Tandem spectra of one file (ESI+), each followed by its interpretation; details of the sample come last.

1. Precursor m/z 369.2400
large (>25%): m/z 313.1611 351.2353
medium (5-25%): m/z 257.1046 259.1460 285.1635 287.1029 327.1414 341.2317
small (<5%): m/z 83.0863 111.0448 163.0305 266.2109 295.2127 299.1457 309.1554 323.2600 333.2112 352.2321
Best ion formula, uncertain: C24H33O3+. This scan alone may not settle the call. Some main peaks are unassigned, so the spectrum may be mixed. tR 19.0 min.

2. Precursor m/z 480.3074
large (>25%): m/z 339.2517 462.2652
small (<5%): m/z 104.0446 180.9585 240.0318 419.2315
Composition C23H47NO7P+; not identified further. This scan alone may not settle the call. Some main peaks are unassigned, so the spectrum may be mixed. tR 19.0 min.

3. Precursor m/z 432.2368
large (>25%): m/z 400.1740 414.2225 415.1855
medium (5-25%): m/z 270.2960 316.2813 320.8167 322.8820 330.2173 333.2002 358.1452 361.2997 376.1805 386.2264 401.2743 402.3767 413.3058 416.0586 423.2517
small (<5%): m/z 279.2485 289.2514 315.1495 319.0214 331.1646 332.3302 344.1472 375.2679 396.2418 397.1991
Best ion formula, uncertain: C24H34NO6+. This scan alone may not settle the call. Some main peaks are unassigned, so the spectrum may be mixed. tR 19.2 min.

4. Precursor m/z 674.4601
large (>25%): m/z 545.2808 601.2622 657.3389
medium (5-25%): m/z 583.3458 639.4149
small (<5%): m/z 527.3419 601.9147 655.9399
Best ion formula, uncertain: C39H64NO8+. This scan alone may not settle the call. Some main peaks are unassigned, so the spectrum may be mixed. tR 19.3 min.

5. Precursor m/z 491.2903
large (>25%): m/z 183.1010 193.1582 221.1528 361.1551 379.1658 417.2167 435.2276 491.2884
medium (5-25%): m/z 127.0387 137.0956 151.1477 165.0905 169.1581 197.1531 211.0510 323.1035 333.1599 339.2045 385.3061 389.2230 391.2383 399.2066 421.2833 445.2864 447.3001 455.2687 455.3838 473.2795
Mass differences fit H2O to 473.2795, CH2O2 to 445.2864, C4H8 to 435.2276. Formula candidates: C30H39N2O4+, score 0.61. If right, neutral C30H38N2O4, [M+H]+. Under C30H39N2O4+: fragments: 473.2795 C30H37N2O3+, 455.2687 C30H35N2O2+, 447.3001 C29H39N2O2+, 445.2864 C29H37N2O2+, 435.2276 C26H31N2O4+, 421.2833 C27H37N2O2+, 417.2167 C26H29N2O3+, 391.2383 C25H31N2O2+, 389.2230 C25H29N2O2+, 379.1658 C22H23N2O4+, 361.1551 C22H21N2O3+, 339.2045 C21H27N2O2+, 333.1599 C21H21N2O2+, 323.1035 C18H15N2O4+, 221.1528 C14H21O2+, 197.1531 C12H21O2+, 193.1582 C13H21O+, 183.1010 C10H15O3+, 169.1581 C11H21O+, 165.0905 C10H13O2+, 151.1477 C11H19+, 137.0956 C9H13O+, 127.0387 C6H7O3+. tR 19.3 min.

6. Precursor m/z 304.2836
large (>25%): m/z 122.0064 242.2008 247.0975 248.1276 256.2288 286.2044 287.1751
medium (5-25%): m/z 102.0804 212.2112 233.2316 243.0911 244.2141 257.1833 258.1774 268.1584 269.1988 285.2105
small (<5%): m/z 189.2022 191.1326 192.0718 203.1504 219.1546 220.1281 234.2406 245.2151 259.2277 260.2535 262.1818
Best ion formula, uncertain: C17H38NO3+. Some main peaks are unassigned, so the spectrum may be mixed. tR 19.4 min.

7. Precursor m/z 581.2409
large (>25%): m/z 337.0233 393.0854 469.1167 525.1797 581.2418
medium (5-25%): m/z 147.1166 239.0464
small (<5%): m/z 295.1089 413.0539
Mass differences fit C4H8 to 525.1797. Small ions: 147.1166 C11H15+. Formula candidates: C23H42NaO15+, score 0.11. tR 19.4 min.

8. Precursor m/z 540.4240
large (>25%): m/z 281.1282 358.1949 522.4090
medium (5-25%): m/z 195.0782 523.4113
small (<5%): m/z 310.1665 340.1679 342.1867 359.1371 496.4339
Best ion formula, uncertain: C31H58NO6+. This scan alone may not settle the call. Some main peaks are unassigned, so the spectrum may be mixed. tR 19.4 min.

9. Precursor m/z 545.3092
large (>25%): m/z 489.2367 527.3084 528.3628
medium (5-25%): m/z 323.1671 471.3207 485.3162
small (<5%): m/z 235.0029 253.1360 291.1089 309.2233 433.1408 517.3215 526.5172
Best ion formula, uncertain: C31H45O8+. This ion alone may not settle the call. Some main peaks are unassigned, so the spectrum may be mixed. tR 19.4 min.

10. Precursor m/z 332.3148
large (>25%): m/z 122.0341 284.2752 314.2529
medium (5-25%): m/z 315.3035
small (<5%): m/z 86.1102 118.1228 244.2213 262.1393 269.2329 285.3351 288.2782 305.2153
Best ion formula, uncertain: C19H42NO3+. This scan alone may not settle the call. Some main peaks are unassigned, so the spectrum may be mixed. tR 19.4 min.

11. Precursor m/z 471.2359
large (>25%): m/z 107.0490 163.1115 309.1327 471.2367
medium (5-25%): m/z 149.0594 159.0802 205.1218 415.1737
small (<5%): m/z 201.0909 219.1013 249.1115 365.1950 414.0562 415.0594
Likely formula C27H34O7 ([M+H]+, ion C27H35O7+). tR 19.4 min.
Peak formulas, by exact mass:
  107.0490: C7H7O+
  149.0594: C9H9O2+
  159.0802: C11H11O+
  163.1115: C11H15O+
  205.1218: C13H17O2+
  309.1327: C16H21O6+
  415.1737: C23H27O7+ (C4H8 lost)
  471.2367: precursor
Structure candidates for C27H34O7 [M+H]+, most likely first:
  CC(C)(C)c1cc(CCC(=O)OCC2(COC(=O)CCc3ccc(O)cc3)COC2)ccc1O (in silico) (0.17)
  not listed (0.83)

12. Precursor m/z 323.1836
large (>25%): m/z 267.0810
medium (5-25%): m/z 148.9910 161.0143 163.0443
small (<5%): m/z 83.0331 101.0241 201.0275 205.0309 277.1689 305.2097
Best ion formula, uncertain: C18H27O5+. This scan alone may not settle the call. Some main peaks are unassigned, so the spectrum may be mixed. tR 19.5 min.

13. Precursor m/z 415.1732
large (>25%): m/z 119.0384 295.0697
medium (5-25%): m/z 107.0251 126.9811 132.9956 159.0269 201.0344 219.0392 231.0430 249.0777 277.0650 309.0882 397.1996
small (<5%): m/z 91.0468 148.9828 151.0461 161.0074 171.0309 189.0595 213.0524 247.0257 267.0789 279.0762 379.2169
Best ion formula, uncertain: C23H27O7+. This scan alone may not settle the call. Some main peaks are unassigned, so the spectrum may be mixed. tR 19.5 min.

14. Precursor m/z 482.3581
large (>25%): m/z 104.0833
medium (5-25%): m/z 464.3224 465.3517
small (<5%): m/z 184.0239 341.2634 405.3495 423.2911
Composition C24H53NO6P+; not identified further. Likely class: Glycerophospholipids. This scan alone may not settle the call. tR 19.5 min.

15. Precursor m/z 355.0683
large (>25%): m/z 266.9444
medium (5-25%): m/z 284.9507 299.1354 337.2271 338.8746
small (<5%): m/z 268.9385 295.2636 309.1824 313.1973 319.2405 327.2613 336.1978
Reads as inorganic or metal-containing ion. This scan alone may not settle the call. tR 19.6 min.

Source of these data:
Sample origin: Homo sapiens
MS platform: LTQ Orbitrap Velos
Preparation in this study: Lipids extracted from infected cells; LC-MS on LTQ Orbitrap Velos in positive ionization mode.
Run details: time: 72 h post-infection; material: cells; method: lipidomics, positive ionization, LTQ Orbitrap Velos; dose: MOI 5; strain: 2B4; treatment: icSARS-CoV infection
Study: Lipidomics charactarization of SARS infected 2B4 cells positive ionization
Tags: proteomics
